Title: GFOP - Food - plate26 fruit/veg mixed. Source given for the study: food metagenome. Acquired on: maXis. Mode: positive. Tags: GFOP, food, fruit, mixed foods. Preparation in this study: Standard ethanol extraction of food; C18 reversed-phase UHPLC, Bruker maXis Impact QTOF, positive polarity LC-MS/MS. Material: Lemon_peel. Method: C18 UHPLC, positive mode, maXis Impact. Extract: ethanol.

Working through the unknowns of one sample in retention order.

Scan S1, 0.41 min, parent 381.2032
ms2 = [(160.076,1000,"C10H10NO+"),(161.077,168),(203.050,33),(322.128,345,"C16H20NO6+"),(323.134,62),(381.206,53)]
Result: C19H29N2O6+; most likely C19H28N2O6 as [M+H]+. No structure assigned. Confidence 0.75.
Chance of each structure: C[N+](C)(C)CCc1c[nH]c2ccc(OC3OC(CO)C(O)C(O)C3O)cc12 as [M]+ (0.16); CCN(C)CCc1c[nH]c2ccc(OC3OC(CO)C(O)C(O)C3O)cc12 as [M+H]+ (0.14); CC(C)NCCc1c[nH]c2ccc(OC3OC(CO)C(O)C(O)C3O)cc12 as [M+H]+ (in silico) (0.05); CCN(C)CCc1c[nH]c2cc(OC3OC(CO)C(O)C(O)C3O)ccc12 as [M+H]+ (0.04); something else (0.61)

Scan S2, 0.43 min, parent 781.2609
ms2 = [(97.029,161,"C5H5O2+"),(115.038,218,"C5H7O3+"),(117.054,50,"C5H9O3+"),(133.049,48,"C5H9O4+"),(135.064,225,"C5H11O4+"),(141.016,34),(153.075,1000,"C5H13O5+"),(154.079,47),(157.048,178,"C7H9O4+"),(175.059,410,"C7H11O5+"),(176.064,38),(211.059,82,"C10H11O5+"),(213.074,31),(217.070,62,"C9H13O6+"),(231.084,39),(255.049,134,"C11H11O7+"),(269.062,59),(285.115,37),(287.078,59),(309.115,42,"C12H21O9+"),(315.071,43,"C13H15O9+"),(325.110,49,"C12H21O10+"),(365.107,37)]
Result: Ion formula probably C29H49O24+. Confidence 0.55.

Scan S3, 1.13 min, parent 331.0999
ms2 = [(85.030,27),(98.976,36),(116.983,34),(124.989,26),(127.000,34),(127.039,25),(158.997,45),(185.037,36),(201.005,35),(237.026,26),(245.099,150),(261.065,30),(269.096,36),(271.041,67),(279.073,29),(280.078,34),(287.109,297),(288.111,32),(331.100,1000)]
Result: Mass differences fit CO2 to 287.109, C3H2O3 to 245.099.

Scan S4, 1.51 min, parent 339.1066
ms2 = [(119.049,162,"C8H7O+"),(147.014,32),(147.043,1000,"C9H7O2+"),(148.049,107)]
Result: [M+H]+ of C16H18O8; best candidate, uncertain: O=C(C=Cc1ccc(O)cc1)OC1CC(O)(C(=O)O)CC(O)C1O. Confidence 0.51.
Chance of each structure for C16H18O8 [M+H]+: O=C(C=Cc1ccc(O)cc1)OC1CC(O)(C(=O)O)CC(O)C1O (0.51); 4-P-Coumaroylquinic acid, O=C(C=Cc1ccc(O)cc1)OC1C(O)CC(O)(C(=O)O)CC1O (0.12); something else (0.37)

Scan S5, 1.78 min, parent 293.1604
ms2 = [(114.102,52,"C5H12N3+"),(135.043,119,"C8H7O2+"),(145.028,113,"C9H5O2+"),(163.038,1000,"C9H7O3+"),(164.041,99),(234.113,35)]
Result: [M+H]+ of C14H20N4O3; best candidate, uncertain: Caffeoylagmatine, NC(N)=NCCCCNC(=O)C=Cc1ccc(O)c(O)c1. Likely class: Cinnamic acids and derivatives. Confidence 0.54.
Chance of each structure for C14H20N4O3 [M+H]+: Caffeoylagmatine, NC(N)=NCCCCNC(=O)C=Cc1ccc(O)c(O)c1 (0.54); NCCCCN=C(N)NC(=O)C=Cc1ccc(O)c(O)c1 (0.04); something else (0.42)

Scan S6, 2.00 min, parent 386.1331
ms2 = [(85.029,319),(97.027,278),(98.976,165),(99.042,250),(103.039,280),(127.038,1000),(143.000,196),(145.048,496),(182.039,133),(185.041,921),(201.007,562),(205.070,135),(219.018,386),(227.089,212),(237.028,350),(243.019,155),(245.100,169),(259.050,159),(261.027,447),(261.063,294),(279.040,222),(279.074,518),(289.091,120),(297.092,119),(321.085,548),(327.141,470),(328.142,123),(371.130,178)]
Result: Small ions: 85.029 C4H5O2+.

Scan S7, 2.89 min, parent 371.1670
ms2 = [(145.029,302,"C9H5O2+"),(147.040,573,"C7H8NaO2+"),(177.052,1000,"C8H10NaO3+"),(195.073,443),(371.168,659,"C16H28NaO8+ (precursor)")]
Result: C16H28NaO8+; most likely C16H28O8 as [M+Na]+. No structure assigned. A better scan would help confirm this. Confidence 0.82.

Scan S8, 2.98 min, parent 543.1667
ms2 = [(381.114,226,"C16H22NaO9+"),(541.193,47),(543.168,1000,"C22H32NaO14+ (precursor)")]
Result: C22H32NaO14+; most likely C22H32O14 as [M+Na]+. No structure assigned. A better scan would help confirm this. Confidence 0.91.

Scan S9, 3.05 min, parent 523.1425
ms2 = [(185.041,20,"C6H10NaO5+"),(193.049,24,"C10H9O4+"),(215.031,190,"C10H8NaO4+"),(216.034,17),(219.018,8),(233.039,7),(257.098,10,"C10H18NaO6+"),(309.025,7),(331.099,132),(332.102,23),(359.132,30),(377.084,12),(378.084,7),(389.138,9),(459.193,15),(521.185,167),(523.143,1000,"C22H28NaO13+ (precursor)")]
Result: Tentatively COc1cc2ccc(=O)oc2cc1OC1OC(COC2OC(C)C(O)C(O)C2O)C(O)C(O)C1O or a related isomer (C22H28O13, [M+Na]+). Confidence 0.66.

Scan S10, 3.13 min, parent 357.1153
ms2 = [(137.059,55,"C8H9O2+"),(145.027,37),(201.035,52,"C6H10NaO6+"),(203.052,74,"C6H12NaO6+"),(243.047,128),(245.060,215,"C8H14NaO7+"),(271.043,80),(287.036,598,"C9H12NaO9+"),(288.039,72),(289.052,1000,"C9H14NaO9+"),(290.051,77),(313.124,74,"C13H22NaO7+"),(357.115,550,"C14H22NaO9+ (precursor)")]
Result: C14H22NaO9+; most likely C14H22O9 as [M+Na]+. No structure assigned. Confidence 0.86.
Chance of each structure for C14H22O9 [M+Na]+: C=CC(C)(C)OC1OC(COC(=O)CC(=O)O)C(O)C(O)C1O (in silico) (0.09); CC(C)=CCOC1OC(COC(=O)CC(=O)O)C(O)C(O)C1O (in silico) (0.03); something else (0.88)

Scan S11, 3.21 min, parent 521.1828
ms2 = [(137.063,49),(179.070,73,"C10H11O3+"),(197.078,55,"C8H14NaO4+"),(356.149,99),(459.181,335,"C19H32NaO11+"),(460.193,51),(461.134,72),(521.183,1000,"C20H34NaO14+ (precursor)")]
Result: C20H34NaO14+; most likely C20H34O14 as [M+Na]+. No structure assigned. A better scan would help confirm this. Confidence 0.91.
Chance of each structure for C20H34O14 [M+Na]+: CC(C)OC1OC(COC(=O)CC(C)(O)CC(=O)O)C(O)C(OC2OCC(O)C(O)C2O)C1O (in silico) (0.05); CC(C)OC1OC(COC(=O)CC(C)(O)CC(=O)O)C(O)C(O)C1OC1OCC(O)(CO)C1O (in silico) (0.05); something else (0.90)

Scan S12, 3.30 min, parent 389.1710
ms2 = [(86.060,525,"C4H8NO+"),(119.049,73,"C8H7O+"),(123.044,420,"C7H7O2+"),(127.039,81,"C6H7O3+"),(137.059,876,"C8H9O2+"),(138.062,89),(147.044,35),(154.082,63),(175.036,54),(207.064,96,"C11H11O4+"),(221.129,230,"C12H17N2O2+"),(222.112,1000,"C12H16NO3+"),(223.117,115),(239.139,70,"C12H19N2O3+"),(387.197,103),(389.167,97,"C20H25N2O6+ (precursor)")]
Result: Ion formula probably C20H25N2O6+. Confidence 0.70.
Chance of each structure for C20H24N2O6 [M+H]+: O=C(Cc1ccc(O)c(O)c1)NCCCCNC(=O)Cc1ccc(O)c(O)c1 (0.06); O=C(CCCNC(=O)Cc1ccc(O)c(O)c1)NCCc1ccc(O)c(O)c1 (in silico) (0.05); something else (0.89)

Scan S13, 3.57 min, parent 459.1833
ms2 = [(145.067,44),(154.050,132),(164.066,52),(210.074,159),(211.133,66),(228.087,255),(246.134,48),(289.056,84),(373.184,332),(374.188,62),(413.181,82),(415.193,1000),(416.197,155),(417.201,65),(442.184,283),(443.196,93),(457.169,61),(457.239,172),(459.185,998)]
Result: Mass differences fit CO2 to 415.193, C3H2O3 to 373.184.

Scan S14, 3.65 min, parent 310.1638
ms2 = [(93.071,38),(107.085,150,"C8H11+"),(135.117,1000,"C10H15+"),(136.121,129),(176.054,34),(216.086,35),(310.165,120,"C16H24NO5+ (precursor)")]
Result: Ion formula probably C16H24NO5+. Confidence 0.53.

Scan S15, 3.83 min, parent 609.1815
ms2 = [(85.028,33),(301.069,64,"C16H13O6+"),(303.048,68,"C15H11O7+"),(313.070,366,"C17H13O6+"),(314.074,77),(325.070,45,"C18H13O6+"),(343.081,1000,"C18H15O7+"),(344.084,189),(345.088,32),(353.100,60,"C20H17O6+"),(367.081,365,"C20H15O7+"),(368.084,84),(373.092,75,"C19H17O8+"),(379.079,56),(381.098,48),(391.081,43),(397.093,186,"C21H17O8+"),(409.091,236),(410.093,46),(427.102,419,"C22H19O9+"),(428.105,119),(445.114,494),(446.114,108),(463.123,809,"C22H23O11+"),(464.126,164),(465.129,41),(609.182,136,"C28H33O15+ (precursor)")]
Result: Tentatively Diosmetin 8-C-(2''-rhamnosylglucoside), COc1ccc(-c2cc(=O)c3c(O)cc(O)c(C4OC(CO)C(O)C(O)C4OC4OC(C)C(O)C(O)C4O)c3o2)cc1O or a related isomer (C28H32O15, [M+H]+). Likely class: Flavonoids. Confidence 0.52.

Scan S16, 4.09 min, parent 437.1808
ms2 = [(93.070,112,"C7H9+"),(97.030,61),(107.086,58,"C8H11+"),(109.101,84,"C8H13+"),(121.101,425,"C9H13+"),(122.104,45),(127.038,218,"C6H7O3+"),(139.038,1000,"C7H7O3+"),(140.040,73),(147.042,48),(149.094,125),(151.037,60),(163.038,378,"C9H7O3+"),(165.020,42),(173.096,59,"C12H13O+"),(177.055,157,"C10H9O3+"),(179.034,53,"C9H7O4+"),(179.068,40),(181.047,126),(189.053,60,"C11H9O3+"),(191.110,46),(201.051,73),(205.048,72,"C11H9O4+"),(229.049,173,"C13H9O4+"),(247.060,114,"C13H11O5+"),(247.132,55,"C15H19O3+"),(274.070,50),(275.132,46)]
Result: Ion formula probably C22H29O9+. Confidence 0.69.

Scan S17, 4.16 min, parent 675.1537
ms2 = [(127.038,21,"C6H7O3+"),(185.040,20,"C6H10NaO5+"),(204.064,14),(267.084,23),(329.084,322),(330.087,50),(332.052,16),(347.076,288,"C17H15O8+"),(348.079,52),(353.027,59),(354.031,17),(368.049,46),(369.057,66),(403.036,26,"C11H15O16+"),(421.046,57,"C11H17O17+"),(439.053,42),(463.053,16),(471.085,15,"C21H20NaO11+"),(522.222,26),(531.111,22),(547.077,38),(565.089,28),(571.074,33),(613.152,45,"C28H30NaO14+"),(614.160,15),(615.130,34,"C27H28NaO15+"),(617.109,18),(675.153,1000,"C29H32NaO17+ (precursor)")]
Result: C29H32NaO17+; most likely C29H32O17 as [M+Na]+. No structure assigned. Likely class: Flavonoids. Confidence 0.75.

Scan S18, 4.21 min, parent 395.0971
ms2 = [(119.048,125,"C8H7O+"),(147.043,1000,"C9H7O2+"),(148.047,87),(148.111,69),(193.109,40),(262.180,124)]
Result: Ion formula probably C18H19O10+. Confidence 0.85.

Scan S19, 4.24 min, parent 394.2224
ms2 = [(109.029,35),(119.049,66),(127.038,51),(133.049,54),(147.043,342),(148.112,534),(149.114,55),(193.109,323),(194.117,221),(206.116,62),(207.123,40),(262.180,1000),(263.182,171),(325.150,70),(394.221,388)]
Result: Tentative formulas, best first: C21H32NO6+ 0.69. If C21H32NO6+: fragment formulas: 262.180 C16H24NO2+, 206.116 C12H16NO2+, 194.117 C11H16NO2+, 147.043 C9H7O2+, 133.049 C5H9O4+, 127.038 C6H7O3+, 119.049 C8H7O+. Mass differences fit C5H8O4 to 262.180.
